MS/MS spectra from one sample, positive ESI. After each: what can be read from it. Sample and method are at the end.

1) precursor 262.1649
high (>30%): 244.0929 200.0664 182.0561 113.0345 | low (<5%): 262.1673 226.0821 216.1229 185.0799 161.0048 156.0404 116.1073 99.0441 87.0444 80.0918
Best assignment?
Ion formula probably C12H24NO5+. A better scan would help confirm this. Some main peaks are unassigned, so the spectrum may be mixed. tR 0.6 min.

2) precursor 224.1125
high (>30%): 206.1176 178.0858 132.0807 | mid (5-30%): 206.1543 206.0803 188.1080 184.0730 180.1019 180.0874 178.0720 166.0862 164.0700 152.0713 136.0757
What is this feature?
Ion formula C8H18NO6+; adduct and structure open. A better scan would help confirm this. tR 0.6 min.

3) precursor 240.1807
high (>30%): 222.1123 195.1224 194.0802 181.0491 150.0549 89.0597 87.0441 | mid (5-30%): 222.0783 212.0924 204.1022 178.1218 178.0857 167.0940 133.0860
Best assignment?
Ion formula probably C10H26NO5+. tR 0.6 min.

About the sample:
Study organism: Homo sapiens
Mass spectrometer: Q Exactive
Study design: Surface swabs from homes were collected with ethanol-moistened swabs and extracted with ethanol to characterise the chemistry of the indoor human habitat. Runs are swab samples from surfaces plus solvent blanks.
Run details: setting: house; extract: ethanol; material: surface swab
Data set: Homechem LCMS data
Tags: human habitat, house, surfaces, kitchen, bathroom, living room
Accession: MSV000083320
